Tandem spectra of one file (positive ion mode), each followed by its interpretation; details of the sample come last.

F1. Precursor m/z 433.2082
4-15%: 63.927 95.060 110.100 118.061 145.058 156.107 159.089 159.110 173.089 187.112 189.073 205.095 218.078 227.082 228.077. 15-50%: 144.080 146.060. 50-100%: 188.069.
Main product ions: 188.069 C11H10NO2+, 144.080 C10H10N+. C21H29N4O6+; most likely C21H28N4O6 as [M+H]+. No structure assigned. Elutes at 140 s.
Ranked candidates for C21H28N4O6 [M+H]+: 0.07 CC(C)(C)OC(=O)NC(CCC(=O)NC(Cc1c[nH]c2ccccc12)C(=O)O)C(N)=O | 0.04 CCCCOC(=O)NC(CCC(=O)NC(Cc1c[nH]c2ccccc12)C(=O)O)C(N)=O | 0.89 none of these

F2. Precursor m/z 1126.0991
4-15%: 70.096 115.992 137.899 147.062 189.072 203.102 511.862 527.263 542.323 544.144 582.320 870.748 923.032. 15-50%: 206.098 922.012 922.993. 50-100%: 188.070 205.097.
No confident formula. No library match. Elutes at 152 s.

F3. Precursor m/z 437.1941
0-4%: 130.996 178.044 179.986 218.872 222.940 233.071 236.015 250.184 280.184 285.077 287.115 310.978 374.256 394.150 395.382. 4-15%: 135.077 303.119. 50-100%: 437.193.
The ion is C24H30NaO6+. This ion alone may not settle the call. Elutes at 368 s.

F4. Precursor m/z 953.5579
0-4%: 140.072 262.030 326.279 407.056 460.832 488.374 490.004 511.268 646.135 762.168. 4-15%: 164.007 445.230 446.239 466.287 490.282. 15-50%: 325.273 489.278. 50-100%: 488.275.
Probably LPE 17:1, C22H44NO7P, as [2M+Na]+. This ion alone may not settle the call. Elutes at 392 s.

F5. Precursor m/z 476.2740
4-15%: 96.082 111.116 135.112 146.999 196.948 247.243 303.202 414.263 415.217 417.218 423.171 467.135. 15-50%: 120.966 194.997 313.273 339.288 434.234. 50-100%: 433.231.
Fragments: 433.231 C19H39NaO7P+, 313.273 C19H37O3+. A weak lead: LPE 16:0, C21H44NO7P, [M+Na]+. Elutes at 404 s.

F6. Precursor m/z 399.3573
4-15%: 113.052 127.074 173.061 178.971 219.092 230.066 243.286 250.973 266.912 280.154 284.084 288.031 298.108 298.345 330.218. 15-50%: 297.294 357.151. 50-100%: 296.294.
Fragments: 298.345 C20H44N+, 296.294 C19H38NO+, 127.074 C7H11O2+. C23H47N2O3+; most likely C23H46N2O3 as [M+H]+. No structure assigned. Some main peaks are unassigned, so the spectrum may be mixed. Elutes at 405 s.

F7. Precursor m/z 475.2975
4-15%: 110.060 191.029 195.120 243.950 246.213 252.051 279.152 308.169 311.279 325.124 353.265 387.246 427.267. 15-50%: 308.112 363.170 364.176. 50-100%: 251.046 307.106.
C28H44O4P+; most likely C28H43O4P as [M+H]+. No structure assigned. A better scan would help confirm this. Elutes at 503 s.
Ranked candidates for C28H43O4P [M+H]+: 0.17 bis(4-tert-butylphenyl) 2-ethylhexyl phosphate, CCCCC(CC)COP(=O)(Oc1ccc(C(C)(C)C)cc1)Oc1ccc(C(C)(C)C)cc1 | 0.15 CC(C)(C)CC(C)(C)c1ccc(OP(=O)(O)Oc2ccc(C(C)(C)CC(C)(C)C)cc2)cc1 | 0.04 bis(2,4-ditert-butylphenyl) hydrogen phosphate, CC(C)(C)c1ccc(OP(=O)(O)Oc2ccc(C(C)(C)C)cc2C(C)(C)C)c(C(C)(C)C)c1 | 0.04 2-hexyldecyl diphenyl phosphate, CCCCCCCCC(CCCCCC)COP(=O)(Oc1ccccc1)Oc1ccccc1 | 0.60 none of these

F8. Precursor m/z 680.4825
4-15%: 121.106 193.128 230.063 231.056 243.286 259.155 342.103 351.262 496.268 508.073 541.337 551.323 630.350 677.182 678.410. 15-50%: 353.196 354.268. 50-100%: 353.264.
Ion formula probably C42H67NO4P+. A better scan would help confirm this. Elutes at 510 s.

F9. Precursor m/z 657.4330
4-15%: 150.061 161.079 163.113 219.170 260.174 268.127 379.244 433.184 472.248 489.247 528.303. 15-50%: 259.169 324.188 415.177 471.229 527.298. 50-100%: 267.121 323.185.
Fragment formulas: 323.185 C18H27O5+, 267.121 C14H19O5+. Tentatively CC(C)(C)c1cc(CCC(=O)OCC(CO)(CO)COC(=O)CCc2cc(C(C)(C)C)c(O)c(C(C)(C)C)c2)cc(C(C)(C)C)c1O (C39H60O8, [M+H]+). Likely class: Benzene and substituted derivatives. Elutes at 513 s.
Ranked candidates for C39H60O8 [M+H]+: 0.60 CC(C)(C)c1cc(CCC(=O)OCC(CO)(CO)COC(=O)CCc2cc(C(C)(C)C)c(O)c(C(C)(C)C)c2)cc(C(C)(C)C)c1O | 0.07 CC(C)(C)c1cc(CCC(=O)OCC(C)(COC(=O)CCc2cc(C(C)(C)C)c(O)c(C(C)(C)C)c2)C(O)O)cc(C(C)(C)C)c1O | 0.33 none of these

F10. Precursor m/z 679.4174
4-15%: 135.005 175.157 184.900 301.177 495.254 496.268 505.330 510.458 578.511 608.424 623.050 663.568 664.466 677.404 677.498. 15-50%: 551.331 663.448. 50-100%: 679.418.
Ion formula probably C39H60NaO8+. This ion alone may not settle the call. Elutes at 514 s.

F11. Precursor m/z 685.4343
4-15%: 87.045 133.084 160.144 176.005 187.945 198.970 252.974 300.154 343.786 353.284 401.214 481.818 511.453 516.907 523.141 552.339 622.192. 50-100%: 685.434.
The ion is C42H63NaO4P+. This ion alone may not settle the call. Elutes at 524 s.

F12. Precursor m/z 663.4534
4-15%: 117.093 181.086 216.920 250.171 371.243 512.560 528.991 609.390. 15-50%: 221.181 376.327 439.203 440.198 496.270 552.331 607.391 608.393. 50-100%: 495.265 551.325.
Neutral losses: C4H8 to 607.391. Tentatively Tris(2,4-di-tert-butylphenyl)phosphate, CC(C)(C)c1ccc(OP(=O)(Oc2ccc(C(C)(C)C)cc2C(C)(C)C)Oc2ccc(C(C)(C)C)cc2C(C)(C)C)c(C(C)(C)C)c1 or a related isomer (C42H63O4P, [M+H]+). Likely class: Organic phosphoric acids and derivatives. Elutes at 539 s.
Ranked candidates for C42H63O4P [M+H]+: 0.45 Tris(2,4-di-tert-butylphenyl)phosphate, CC(C)(C)c1ccc(OP(=O)(Oc2ccc(C(C)(C)C)cc2C(C)(C)C)Oc2ccc(C(C)(C)C)cc2C(C)(C)C)c(C(C)(C)C)c1 | 0.05 tris(2,6-ditert-butylphenyl) phosphate, CC(C)(C)c1cccc(C(C)(C)C)c1OP(=O)(Oc1c(C(C)(C)C)cccc1C(C)(C)C)Oc1c(C(C)(C)C)cccc1C(C)(C)C | 0.04 tris(2,5-ditert-butylphenyl) phosphate, CC(C)(C)c1ccc(C(C)(C)C)c(OP(=O)(Oc2cc(C(C)(C)C)ccc2C(C)(C)C)Oc2cc(C(C)(C)C)ccc2C(C)(C)C)c1 | 0.46 none of these

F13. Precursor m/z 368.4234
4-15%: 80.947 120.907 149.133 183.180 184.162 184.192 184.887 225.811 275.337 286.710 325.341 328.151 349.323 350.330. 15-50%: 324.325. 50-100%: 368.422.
Ion formula probably C25H54N+. A better scan would help confirm this. Elutes at 563 s.

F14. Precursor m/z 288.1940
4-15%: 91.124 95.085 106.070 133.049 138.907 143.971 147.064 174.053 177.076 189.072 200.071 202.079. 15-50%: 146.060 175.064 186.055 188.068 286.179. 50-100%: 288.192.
Fragment formulas: 188.068 C11H10NO2+, 174.053 C10H8NO2+, 146.060 C9H8NO+, 95.085 C7H11+. Ion formula probably C18H26NO2+. Elutes at 567 s.

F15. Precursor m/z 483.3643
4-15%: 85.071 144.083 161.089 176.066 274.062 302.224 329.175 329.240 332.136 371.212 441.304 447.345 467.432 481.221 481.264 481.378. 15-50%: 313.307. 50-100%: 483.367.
Ion formula probably C26H52NaO6+. This ion alone may not settle the call. Some main peaks are unassigned, so the spectrum may be mixed. Elutes at 581 s.

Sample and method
Species: Escherichia coli
Instrument: maXis
Study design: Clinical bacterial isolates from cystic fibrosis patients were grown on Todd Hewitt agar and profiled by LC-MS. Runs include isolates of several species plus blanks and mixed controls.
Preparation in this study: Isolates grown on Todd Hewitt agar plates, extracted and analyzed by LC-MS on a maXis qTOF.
This injection: medium: Todd Hewitt agar; material: clinical isolate from cystic fibrosis patient
Title: CF Strains Todd Hewitt Agar
Accession: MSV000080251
